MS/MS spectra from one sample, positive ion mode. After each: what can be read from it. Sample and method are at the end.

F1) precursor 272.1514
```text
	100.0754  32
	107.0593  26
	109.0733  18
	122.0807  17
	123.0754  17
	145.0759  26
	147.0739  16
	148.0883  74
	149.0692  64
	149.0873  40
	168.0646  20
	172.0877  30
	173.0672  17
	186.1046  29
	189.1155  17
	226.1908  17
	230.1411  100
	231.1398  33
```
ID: Precursor loses C2H2O to 230.1411. By mass alone: 145.0759 C9H9N2+, 122.0807 C4H12NO3+. Retention 790 s.

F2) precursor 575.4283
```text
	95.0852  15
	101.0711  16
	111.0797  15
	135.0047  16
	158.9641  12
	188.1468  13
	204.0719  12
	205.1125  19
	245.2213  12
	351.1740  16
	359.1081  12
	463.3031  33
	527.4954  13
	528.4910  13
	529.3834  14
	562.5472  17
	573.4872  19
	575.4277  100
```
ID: Ion formula probably C33H60NaO6+. Retention 785 s.

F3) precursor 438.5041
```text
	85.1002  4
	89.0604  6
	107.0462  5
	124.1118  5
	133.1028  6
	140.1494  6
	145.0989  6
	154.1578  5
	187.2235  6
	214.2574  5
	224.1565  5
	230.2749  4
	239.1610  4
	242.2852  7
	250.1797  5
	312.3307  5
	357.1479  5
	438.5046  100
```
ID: Ion formula probably C30H64N+. Retention 781 s.

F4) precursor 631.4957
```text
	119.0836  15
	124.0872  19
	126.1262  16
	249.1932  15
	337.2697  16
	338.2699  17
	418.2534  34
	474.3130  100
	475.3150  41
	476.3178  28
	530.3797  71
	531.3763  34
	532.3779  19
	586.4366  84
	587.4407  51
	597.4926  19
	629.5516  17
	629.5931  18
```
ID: Precursor loses C2H7N to 586.4366. Retention 763 s.

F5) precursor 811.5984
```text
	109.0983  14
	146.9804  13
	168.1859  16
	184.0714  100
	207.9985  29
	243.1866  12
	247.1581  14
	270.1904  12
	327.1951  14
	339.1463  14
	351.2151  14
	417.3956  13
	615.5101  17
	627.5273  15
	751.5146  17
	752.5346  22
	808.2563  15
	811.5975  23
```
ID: Ion formula probably C45H84N2O8P+. This ion alone may not settle the call. Retention 786 s.

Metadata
Study organism: Homo sapiens
MS platform: maXis
Study design: Co-cultures of cystic fibrosis sputum samples with fermented food samples were grown in the WinCF system. Designs include fermented foods alone, sputum alone, sputum with food, and fermented foods at varying pH.
Run details: food sample: FF10; material: fermented food
Project: CF Sputum vs. Food
